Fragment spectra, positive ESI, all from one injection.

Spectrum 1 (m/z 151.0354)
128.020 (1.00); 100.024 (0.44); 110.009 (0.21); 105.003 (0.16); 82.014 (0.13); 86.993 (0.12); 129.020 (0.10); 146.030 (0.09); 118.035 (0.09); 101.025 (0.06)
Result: Likely magnesium adduct ion: MgC5H7N2O2+. RT = 105 s

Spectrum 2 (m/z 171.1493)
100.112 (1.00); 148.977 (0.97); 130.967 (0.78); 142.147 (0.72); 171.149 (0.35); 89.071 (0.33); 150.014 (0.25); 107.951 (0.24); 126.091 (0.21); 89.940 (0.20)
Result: Ion C9H19N2O+, likely [M+H]+ of C9H18N2O; structure open. RT = 105 s

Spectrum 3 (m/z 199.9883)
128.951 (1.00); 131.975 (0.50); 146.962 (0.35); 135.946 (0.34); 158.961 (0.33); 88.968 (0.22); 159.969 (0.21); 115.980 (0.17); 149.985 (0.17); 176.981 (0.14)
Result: Likely inorganic or metal-containing ion. RT = 105 s

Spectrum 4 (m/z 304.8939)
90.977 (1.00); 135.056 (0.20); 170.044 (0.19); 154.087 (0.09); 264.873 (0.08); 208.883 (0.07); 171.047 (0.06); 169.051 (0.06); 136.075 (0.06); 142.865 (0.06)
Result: Likely inorganic or metal-containing ion. This scan alone may not settle the call. RT = 106 s

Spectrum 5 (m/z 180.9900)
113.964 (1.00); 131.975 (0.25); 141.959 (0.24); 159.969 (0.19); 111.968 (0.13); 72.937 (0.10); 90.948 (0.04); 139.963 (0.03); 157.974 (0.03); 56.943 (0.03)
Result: Likely inorganic or metal-containing ion. RT = 107 s

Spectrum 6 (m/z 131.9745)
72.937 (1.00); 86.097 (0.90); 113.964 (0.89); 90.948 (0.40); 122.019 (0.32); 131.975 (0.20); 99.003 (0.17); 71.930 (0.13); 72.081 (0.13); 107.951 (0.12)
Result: Likely iron adduct ion: FeC2H6NO2+. RT = 108 s

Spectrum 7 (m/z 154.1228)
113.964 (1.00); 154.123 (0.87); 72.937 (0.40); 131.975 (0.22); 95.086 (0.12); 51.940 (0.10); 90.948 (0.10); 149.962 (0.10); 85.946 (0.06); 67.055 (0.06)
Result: Likely inorganic or metal-containing ion. RT = 109 s

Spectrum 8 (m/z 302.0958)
168.048 (1.00) = C8H10NOS+; 302.096 (0.90) = C15H16N3O2S+ (precursor); 135.056 (0.53) = C7H7N2O+; 154.086 (0.34) = C8H12NO2+; 269.116 (0.23) = C15H15N3O2+•; 137.084 (0.20) = C8H11NO+•; 136.076 (0.15) = C8H10NO+; 169.051 (0.09); 136.059 (0.04); 138.087 (0.03)
Result: [M+H]+ of C15H15N3O2S; best candidate, uncertain: Cc1c[nH]c(CSc2nc3ccc(O)cc3[nH]2)c(C)c1=O. RT = 109 s.
Structure candidates for C15H15N3O2S [M+H]+, most likely first: Cc1c[nH]c(CSc2nc3ccc(O)cc3[nH]2)c(C)c1=O: 58%; COc1ccnc(CSc2nc3c(O)cccc3[nH]2)c1C (in silico): 4%; other: 38%

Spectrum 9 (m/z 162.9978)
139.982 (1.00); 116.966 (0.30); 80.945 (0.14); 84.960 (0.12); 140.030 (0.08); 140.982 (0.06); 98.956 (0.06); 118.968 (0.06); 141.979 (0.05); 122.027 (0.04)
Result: Likely inorganic or metal-containing ion. RT = 110 s

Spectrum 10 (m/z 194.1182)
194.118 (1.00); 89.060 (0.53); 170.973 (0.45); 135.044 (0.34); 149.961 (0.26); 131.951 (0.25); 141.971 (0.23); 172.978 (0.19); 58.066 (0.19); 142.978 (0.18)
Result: Precursor loses C3H9N to 135.044. Fragments with one fitting formula: 89.060 C4H9O2+, 58.066 C3H8N+. RT = 113 s

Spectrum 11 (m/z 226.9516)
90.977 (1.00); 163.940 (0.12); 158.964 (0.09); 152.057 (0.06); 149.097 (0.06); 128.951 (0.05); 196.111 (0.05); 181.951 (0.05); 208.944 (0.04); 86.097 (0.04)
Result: Likely salt cluster ion: C3H3O6Na4+. RT = 115 s

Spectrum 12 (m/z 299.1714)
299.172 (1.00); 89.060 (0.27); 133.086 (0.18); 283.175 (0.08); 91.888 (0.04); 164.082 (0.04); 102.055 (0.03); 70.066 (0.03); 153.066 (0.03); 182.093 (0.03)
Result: Tentative formulas, best first: C13H23N4O4+ 0.59. The first would be C13H22N4O4 as [M+H]+. Under C13H23N4O4+: main product ions: 182.093 C8H12N3O2+, 164.082 C8H10N3O+, 153.066 C7H9N2O2+, 133.086 C6H13O3+, 102.055 C4H8NO2+, 89.060 C4H9O2+, 70.066 C4H8N+. RT = 118 s

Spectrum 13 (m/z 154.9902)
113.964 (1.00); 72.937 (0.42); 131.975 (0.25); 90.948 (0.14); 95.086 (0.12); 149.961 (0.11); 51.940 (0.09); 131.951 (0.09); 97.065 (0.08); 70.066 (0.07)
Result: Likely inorganic or metal-containing ion. RT = 118 s

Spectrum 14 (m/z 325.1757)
325.176 (1.00) = C16H25N2O5+ (precursor); 207.113 (0.51) = C11H15N2O2+; 101.060 (0.10) = C5H9O2+; 225.123 (0.07) = C11H17N2O3+; 55.055 (0.06) = C4H7+; 189.103 (0.06) = C11H13N2O+; 208.116 (0.05); 107.061 (0.04) = C6H7N2+; 83.049 (0.03) = C5H7O+; 82.065 (0.02)
Result: Tentative composition C16H25N2O5+. This scan alone may not settle the call. RT = 119 s

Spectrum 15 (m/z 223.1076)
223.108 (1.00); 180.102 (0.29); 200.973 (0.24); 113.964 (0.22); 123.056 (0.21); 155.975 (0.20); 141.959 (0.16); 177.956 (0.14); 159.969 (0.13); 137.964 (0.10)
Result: [M]+ of C11H15N2O3; best candidate, uncertain: 5-(3-carbamoylpyridin-1-ium-1-yl)pentanoic acid, NC(=O)c1ccc[n+](CCCCC(=O)O)c1. RT = 120 s

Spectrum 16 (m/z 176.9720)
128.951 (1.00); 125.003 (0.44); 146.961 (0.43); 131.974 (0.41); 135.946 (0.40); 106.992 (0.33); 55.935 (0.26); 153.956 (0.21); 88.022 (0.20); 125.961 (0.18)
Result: Likely inorganic or metal-containing ion. RT = 121 s

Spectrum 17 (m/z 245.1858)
86.097 (1.00) = C5H12N+; 124.087 (0.17); 87.100 (0.11); 245.185 (0.10) = C12H25N2O3+ (precursor); 81.070 (0.07) = C6H9+; 120.081 (0.06) = C8H10N+; 131.086 (0.05) = C10H11+; 90.977 (0.05); 72.045 (0.05) = C3H6NO+; 86.873 (0.05)
Result: Tentatively Leucylleucine, CC(C)CC(N)C(=O)NC(CC(C)C)C(=O)O or a related isomer (C12H24N2O3, [M+H]+). RT = 122 s.
Structure candidates for C12H24N2O3 [M+H]+, most likely first: Leucylleucine, CC(C)CC(N)C(=O)NC(CC(C)C)C(=O)O: 50%; H-Leu-Ile-OH, CCC(C)C(NC(=O)C(N)CC(C)C)C(=O)O: 5%; H-Ile-Leu-OH, CCC(C)C(N)C(=O)NC(CC(C)C)C(=O)O: 4%; Isoleucylisoleucine, CCC(C)C(N)C(=O)NC(C(=O)O)C(C)CC: 3%; other: 38%

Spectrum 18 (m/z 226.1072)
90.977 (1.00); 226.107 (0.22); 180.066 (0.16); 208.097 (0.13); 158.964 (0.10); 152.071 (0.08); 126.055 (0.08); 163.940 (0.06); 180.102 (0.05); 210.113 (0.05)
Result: Ion C11H16NO4+, likely [M+H]+ of C11H15NO4; structure open. Some main peaks are unassigned, so the spectrum may be mixed. RT = 122 s

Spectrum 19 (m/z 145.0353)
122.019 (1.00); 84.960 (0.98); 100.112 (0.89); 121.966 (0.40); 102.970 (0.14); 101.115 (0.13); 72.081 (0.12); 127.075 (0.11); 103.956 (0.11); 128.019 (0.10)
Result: Unknown. RT = 124 s

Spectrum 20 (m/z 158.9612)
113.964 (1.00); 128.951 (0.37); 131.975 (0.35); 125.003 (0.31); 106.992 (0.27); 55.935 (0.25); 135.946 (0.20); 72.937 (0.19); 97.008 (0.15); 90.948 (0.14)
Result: Likely inorganic or metal-containing ion. RT = 125 s

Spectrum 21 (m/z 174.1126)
156.102 (1.00) = C8H14NO2+; 125.003 (0.35); 106.992 (0.22); 157.105 (0.14); 97.065 (0.13) = C6H9O+; 158.003 (0.12); 100.112 (0.10) = C6H14N+; 95.086 (0.10) = C7H11+; 69.070 (0.10) = C5H9+; 97.008 (0.09)
Result: Ion C8H16NO3+, likely [M+H]+ of C8H15NO3; structure open. RT = 126 s.
Structure candidates for C8H15NO3 [M+H]+, most likely first: 8-amino-3-oxooctanoic acid, NCCCCCC(=O)CC(=O)O: 10%; other: 90%

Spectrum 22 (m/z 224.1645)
150.091 (1.00) = C9H12NO+; 224.165 (0.15) = C13H22NO2+ (precursor); 168.102 (0.11) = C9H14NO2+; 151.095 (0.10); 113.964 (0.07); 141.959 (0.06); 155.975 (0.06); 200.973 (0.04); 159.969 (0.04); 177.957 (0.04)
Result: Tentatively 4-[2-(tert-butylamino)-1-hydroxyethyl]-2-methylphenol, Cc1cc(C(O)CNC(C)(C)C)ccc1O or a related isomer (C13H21NO2, [M+H]+). RT = 126 s.
Structure candidates for C13H21NO2 [M+H]+, most likely first: 4-[2-(tert-butylamino)-1-hydroxyethyl]-2-methylphenol, Cc1cc(C(O)CNC(C)(C)C)ccc1O: 44%; other: 56%

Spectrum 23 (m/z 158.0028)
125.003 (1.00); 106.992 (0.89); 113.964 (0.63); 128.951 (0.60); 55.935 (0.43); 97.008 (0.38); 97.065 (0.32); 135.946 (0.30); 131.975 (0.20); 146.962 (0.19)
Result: Likely iron adduct ion: FeC5H10O2+. This scan alone may not settle the call. RT = 126 s

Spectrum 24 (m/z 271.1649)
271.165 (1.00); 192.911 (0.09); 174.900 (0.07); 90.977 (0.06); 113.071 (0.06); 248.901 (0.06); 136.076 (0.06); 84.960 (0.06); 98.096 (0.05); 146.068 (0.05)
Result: Tentative composition C13H23N2O4+. This scan alone may not settle the call. RT = 128 s

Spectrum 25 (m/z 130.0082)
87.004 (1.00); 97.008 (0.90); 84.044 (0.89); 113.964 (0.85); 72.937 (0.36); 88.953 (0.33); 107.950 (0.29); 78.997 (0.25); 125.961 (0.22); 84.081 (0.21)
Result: Unknown. RT = 128 s

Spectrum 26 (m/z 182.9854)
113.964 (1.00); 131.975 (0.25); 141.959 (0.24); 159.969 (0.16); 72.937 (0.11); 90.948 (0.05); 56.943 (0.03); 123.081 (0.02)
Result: Likely inorganic or metal-containing ion. RT = 128 s

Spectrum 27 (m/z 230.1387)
156.102 (1.00) = C8H14NO2+; 188.128 (0.72) = C9H18NO3+; 174.113 (0.71) = C8H16NO3+; 170.117 (0.56) = C9H16NO2+; 230.139 (0.49) = C11H20NO4+ (precursor); 194.118 (0.40) = C11H16NO2+; 100.076 (0.18) = C5H10NO+; 101.060 (0.17) = C5H9O2+; 150.092 (0.15) = C9H12NO+; 113.060 (0.13) = C6H9O2+
Result: Ion C11H20NO4+, likely [M+H]+ of C11H19NO4; structure open. RT = 130 s

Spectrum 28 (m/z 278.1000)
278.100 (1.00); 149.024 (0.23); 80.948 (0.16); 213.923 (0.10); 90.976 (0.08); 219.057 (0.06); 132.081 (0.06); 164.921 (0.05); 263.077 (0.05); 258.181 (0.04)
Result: Tentative composition C12H17NNaO5+. Another ion of the same compound would help confirm this. RT = 132 s

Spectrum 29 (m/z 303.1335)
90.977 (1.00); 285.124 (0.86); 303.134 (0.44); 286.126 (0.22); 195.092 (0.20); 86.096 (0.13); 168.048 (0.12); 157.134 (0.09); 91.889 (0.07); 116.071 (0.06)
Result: Tentative composition C16H19N2O4+. This scan alone may not settle the call. RT = 132 s

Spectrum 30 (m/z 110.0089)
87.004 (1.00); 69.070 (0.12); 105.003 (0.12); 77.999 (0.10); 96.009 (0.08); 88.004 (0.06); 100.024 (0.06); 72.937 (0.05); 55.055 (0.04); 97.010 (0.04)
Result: Likely magnesium adduct ion: MgC3H4NO2+. RT = 134 s

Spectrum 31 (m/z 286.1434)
286.144 (1.00) = C17H20NO3+ (precursor); 186.091 (0.26) = C12H12NO+; 101.060 (0.18) = C5H9O2+; 168.102 (0.13) = C9H14NO2+; 150.092 (0.12) = C9H12NO+; 268.119 (0.11); 264.873 (0.11); 208.883 (0.08); 100.076 (0.07) = C5H10NO+; 268.107 (0.07)
Result: Ion formula C17H20NO3+; adduct and structure open. This scan alone may not settle the call. RT = 134 s

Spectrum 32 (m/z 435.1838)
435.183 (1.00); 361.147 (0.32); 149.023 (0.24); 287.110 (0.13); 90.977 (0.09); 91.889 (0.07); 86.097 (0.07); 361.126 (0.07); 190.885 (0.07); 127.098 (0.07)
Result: Fragments with one fitting formula: 127.098 C5H11N4+, 86.097 C5H12N+. RT = 134 s

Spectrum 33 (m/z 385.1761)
385.176 (1.00) = C21H25N2O5+ (precursor); 324.147 (0.29) = C19H20N2O3+•; 101.060 (0.12) = C5H9O2+; 224.094 (0.08) = C14H12N2O+•; 55.055 (0.07) = C4H7+; 125.950 (0.07); 239.194 (0.07); 185.915 (0.07); 180.073 (0.07); 118.087 (0.06) = C5H12NO2+
Result: Ion C21H25N2O5+, likely [M+H]+ of C21H24N2O5; structure open. This scan alone may not settle the call. RT = 134 s.
Structure candidates for C21H21NO5 [M+NH4]+, most likely first: (4-oxo-3-phenoxychromen-7-yl) 2-amino-3-methylpentanoate, CCC(C)C(N)C(=O)Oc1ccc2c(=O)c(Oc3ccccc3)coc2c1: 11%; other: 89%

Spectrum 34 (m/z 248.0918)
202.087 (1.00) = C12H12NO2+; 107.049 (0.25) = C7H7O+; 106.086 (0.24); 224.927 (0.24); 203.090 (0.17); 124.087 (0.12); 135.117 (0.10); 174.092 (0.09) = C11H12NO+; 96.044 (0.08) = C5H6NO+; 91.889 (0.08)
Result: Tentative composition C13H14NO4+. RT = 135 s
